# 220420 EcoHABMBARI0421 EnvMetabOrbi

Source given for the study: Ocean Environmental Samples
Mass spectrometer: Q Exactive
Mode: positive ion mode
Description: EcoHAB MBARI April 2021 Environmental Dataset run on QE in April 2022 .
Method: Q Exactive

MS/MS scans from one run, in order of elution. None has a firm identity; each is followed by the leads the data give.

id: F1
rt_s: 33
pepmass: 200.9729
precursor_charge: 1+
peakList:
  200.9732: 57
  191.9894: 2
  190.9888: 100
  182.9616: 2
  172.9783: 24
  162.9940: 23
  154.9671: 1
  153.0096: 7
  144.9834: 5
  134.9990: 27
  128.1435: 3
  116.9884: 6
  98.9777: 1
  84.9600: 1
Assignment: Reads as calcium adduct ion (CaC8H3NO3+). Estimated probability 0.93.

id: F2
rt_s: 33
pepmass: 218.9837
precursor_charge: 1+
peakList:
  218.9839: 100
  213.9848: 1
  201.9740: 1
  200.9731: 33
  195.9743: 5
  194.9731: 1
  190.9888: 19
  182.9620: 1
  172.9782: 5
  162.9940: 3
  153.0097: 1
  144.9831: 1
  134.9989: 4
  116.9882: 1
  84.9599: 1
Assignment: Reads as inorganic or metal-containing ion. Estimated probability 0.80.

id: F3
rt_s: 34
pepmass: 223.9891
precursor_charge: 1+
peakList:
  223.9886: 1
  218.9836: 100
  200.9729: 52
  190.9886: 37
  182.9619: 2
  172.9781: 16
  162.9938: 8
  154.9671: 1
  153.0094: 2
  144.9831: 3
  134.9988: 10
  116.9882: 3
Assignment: Reads as metal adduct ion. Estimated probability 0.58.

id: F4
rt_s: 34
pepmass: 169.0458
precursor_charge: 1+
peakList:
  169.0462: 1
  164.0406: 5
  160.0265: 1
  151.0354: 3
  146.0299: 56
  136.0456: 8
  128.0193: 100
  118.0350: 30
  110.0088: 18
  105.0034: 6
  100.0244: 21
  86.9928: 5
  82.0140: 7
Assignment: Reads as magnesium adduct ion (MgC5H9N2O3+). Estimated probability 0.93.

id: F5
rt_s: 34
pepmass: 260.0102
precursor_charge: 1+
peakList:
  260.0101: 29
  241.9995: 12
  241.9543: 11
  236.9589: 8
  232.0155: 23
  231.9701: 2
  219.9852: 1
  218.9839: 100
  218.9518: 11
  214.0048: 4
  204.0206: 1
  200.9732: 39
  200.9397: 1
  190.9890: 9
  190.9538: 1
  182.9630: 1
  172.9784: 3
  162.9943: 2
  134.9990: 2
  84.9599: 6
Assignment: Mass differences fit H2O to 241.9995, CO to 232.0155.

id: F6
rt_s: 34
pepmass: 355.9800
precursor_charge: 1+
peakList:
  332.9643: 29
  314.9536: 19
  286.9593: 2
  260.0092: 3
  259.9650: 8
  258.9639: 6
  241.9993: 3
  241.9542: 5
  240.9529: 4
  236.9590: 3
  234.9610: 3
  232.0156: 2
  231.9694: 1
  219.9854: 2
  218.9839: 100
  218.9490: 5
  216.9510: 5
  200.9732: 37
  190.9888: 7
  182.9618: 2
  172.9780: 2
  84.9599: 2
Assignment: Reads as inorganic or metal-containing ion. Estimated probability 0.80.

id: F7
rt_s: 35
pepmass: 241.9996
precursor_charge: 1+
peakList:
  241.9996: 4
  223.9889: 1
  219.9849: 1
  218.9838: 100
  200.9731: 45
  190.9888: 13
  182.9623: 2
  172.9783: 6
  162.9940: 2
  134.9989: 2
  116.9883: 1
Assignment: Reads as inorganic or metal-containing ion. Estimated probability 0.80.

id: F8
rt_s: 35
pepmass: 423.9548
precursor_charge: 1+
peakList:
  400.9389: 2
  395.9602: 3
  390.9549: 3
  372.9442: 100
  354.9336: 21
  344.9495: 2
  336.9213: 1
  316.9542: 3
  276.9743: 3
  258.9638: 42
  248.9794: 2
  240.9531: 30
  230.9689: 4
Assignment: Reads as inorganic or metal-containing ion. Estimated probability 0.80.

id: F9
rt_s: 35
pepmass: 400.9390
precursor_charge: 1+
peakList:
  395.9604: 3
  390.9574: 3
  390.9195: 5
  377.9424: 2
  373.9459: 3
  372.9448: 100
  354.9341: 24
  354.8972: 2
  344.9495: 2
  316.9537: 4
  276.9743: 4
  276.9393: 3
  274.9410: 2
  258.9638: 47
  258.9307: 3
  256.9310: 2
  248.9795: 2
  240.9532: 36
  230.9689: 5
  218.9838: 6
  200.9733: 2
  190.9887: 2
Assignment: Reads as inorganic or metal-containing ion. Estimated probability 0.80.

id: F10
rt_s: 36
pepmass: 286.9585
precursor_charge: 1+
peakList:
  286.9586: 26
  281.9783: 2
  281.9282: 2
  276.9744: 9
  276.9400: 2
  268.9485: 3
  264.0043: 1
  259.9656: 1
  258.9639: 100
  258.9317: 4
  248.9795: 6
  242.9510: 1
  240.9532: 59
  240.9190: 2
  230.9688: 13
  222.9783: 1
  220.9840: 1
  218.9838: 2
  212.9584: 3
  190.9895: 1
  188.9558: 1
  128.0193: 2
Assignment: Reads as inorganic or metal-containing ion. Estimated probability 0.80.

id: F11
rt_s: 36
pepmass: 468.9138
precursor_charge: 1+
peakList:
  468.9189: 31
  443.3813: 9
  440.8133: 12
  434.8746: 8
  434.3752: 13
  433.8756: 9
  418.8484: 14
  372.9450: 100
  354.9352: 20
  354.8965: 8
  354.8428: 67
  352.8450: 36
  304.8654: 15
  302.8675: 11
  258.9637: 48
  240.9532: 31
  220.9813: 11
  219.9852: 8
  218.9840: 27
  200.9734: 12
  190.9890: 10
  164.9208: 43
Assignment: Reads as inorganic or metal-containing ion. Estimated probability 0.80.

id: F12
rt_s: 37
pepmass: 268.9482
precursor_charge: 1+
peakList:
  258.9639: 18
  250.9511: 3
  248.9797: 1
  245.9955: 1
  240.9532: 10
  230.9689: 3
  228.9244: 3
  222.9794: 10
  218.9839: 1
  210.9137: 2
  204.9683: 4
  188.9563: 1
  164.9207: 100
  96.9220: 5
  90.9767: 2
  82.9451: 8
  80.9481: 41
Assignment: Reads as inorganic or metal-containing ion. Estimated probability 0.80.

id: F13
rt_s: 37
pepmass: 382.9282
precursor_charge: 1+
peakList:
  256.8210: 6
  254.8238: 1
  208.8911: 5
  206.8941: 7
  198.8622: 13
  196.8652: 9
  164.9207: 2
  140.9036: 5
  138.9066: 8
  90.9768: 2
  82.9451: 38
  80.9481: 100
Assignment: Reads as inorganic or metal-containing ion. Estimated probability 0.80.

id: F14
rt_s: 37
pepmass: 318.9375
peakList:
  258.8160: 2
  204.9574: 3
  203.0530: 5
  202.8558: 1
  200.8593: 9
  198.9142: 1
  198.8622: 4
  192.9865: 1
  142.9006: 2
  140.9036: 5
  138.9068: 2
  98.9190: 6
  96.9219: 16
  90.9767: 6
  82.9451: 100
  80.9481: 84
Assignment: Reads as inorganic or metal-containing ion. Estimated probability 0.80.

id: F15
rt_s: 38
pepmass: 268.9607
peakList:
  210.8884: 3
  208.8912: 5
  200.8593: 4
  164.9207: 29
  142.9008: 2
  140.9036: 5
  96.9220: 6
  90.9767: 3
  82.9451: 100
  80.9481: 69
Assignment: Reads as inorganic or metal-containing ion. Estimated probability 0.80.

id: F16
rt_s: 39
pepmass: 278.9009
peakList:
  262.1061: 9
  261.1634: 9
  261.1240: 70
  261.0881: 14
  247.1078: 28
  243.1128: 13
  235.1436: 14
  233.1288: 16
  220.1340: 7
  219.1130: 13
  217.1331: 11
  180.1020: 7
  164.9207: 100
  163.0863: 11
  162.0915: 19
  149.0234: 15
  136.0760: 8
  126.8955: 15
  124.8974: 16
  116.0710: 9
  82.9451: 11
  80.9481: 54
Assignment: Reads as inorganic or metal-containing ion. A better scan would help confirm this. Estimated probability 0.78.

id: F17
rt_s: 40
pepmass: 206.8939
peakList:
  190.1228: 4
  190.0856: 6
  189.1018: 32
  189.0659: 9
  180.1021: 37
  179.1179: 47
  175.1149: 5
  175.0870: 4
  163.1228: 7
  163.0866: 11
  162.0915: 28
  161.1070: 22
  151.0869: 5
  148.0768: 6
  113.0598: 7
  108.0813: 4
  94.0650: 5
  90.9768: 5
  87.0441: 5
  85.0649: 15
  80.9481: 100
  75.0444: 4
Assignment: Reads as salt cluster ion (CHO2Cl2Na4+). A better scan would help confirm this. Estimated probability 0.93.

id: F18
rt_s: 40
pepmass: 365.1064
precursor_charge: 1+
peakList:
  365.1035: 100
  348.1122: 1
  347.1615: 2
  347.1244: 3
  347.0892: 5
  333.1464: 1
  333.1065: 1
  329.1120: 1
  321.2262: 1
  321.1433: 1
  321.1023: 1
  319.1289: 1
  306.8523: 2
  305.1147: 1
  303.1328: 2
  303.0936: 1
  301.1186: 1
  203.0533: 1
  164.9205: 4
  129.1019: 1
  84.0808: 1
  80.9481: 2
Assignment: Mass differences fit C6H10O5 to 203.0533. By mass alone: 129.1019 C6H13N2O+, 84.0808 C5H10N+.

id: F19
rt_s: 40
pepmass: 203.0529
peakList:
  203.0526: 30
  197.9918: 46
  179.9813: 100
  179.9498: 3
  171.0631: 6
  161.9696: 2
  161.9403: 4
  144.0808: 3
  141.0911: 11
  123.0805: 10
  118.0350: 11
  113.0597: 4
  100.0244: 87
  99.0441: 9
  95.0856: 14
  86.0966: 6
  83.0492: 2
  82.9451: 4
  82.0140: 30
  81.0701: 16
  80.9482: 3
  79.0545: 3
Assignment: Best ion formula, uncertain: C6H12NaO6+. This spectrum alone may not be enough to confirm it. Much of the strong signal is not assigned to this ion.

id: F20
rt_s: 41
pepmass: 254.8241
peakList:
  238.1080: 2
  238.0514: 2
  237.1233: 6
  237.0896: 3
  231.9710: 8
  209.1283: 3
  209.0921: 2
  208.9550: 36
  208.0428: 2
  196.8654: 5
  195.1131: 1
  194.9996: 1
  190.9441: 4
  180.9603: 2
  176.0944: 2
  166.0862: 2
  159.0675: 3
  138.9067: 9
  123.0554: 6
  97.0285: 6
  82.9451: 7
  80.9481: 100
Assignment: Reads as inorganic or metal-containing ion. Estimated probability 0.80.

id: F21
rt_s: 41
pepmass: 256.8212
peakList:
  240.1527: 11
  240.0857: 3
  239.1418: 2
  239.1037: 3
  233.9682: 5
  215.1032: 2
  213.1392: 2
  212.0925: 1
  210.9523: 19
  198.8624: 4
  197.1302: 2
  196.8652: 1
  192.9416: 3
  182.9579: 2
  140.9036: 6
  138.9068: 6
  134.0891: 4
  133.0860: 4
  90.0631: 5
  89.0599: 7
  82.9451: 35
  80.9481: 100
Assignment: Reads as inorganic or metal-containing ion. Estimated probability 0.80.

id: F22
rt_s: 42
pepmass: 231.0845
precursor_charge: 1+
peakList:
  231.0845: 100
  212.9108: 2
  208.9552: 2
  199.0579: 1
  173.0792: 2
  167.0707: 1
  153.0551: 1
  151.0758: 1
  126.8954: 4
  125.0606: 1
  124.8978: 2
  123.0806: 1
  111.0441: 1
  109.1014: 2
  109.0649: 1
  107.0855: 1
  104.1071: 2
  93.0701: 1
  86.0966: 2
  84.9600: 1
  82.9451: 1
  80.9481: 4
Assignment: Mass differences fit CH4O to 199.0579. By mass alone: 123.0806 C8H11O+, 111.0441 C6H7O2+, 109.0649 C7H9O+, 107.0855 C8H11+, 93.0701 C7H9+.
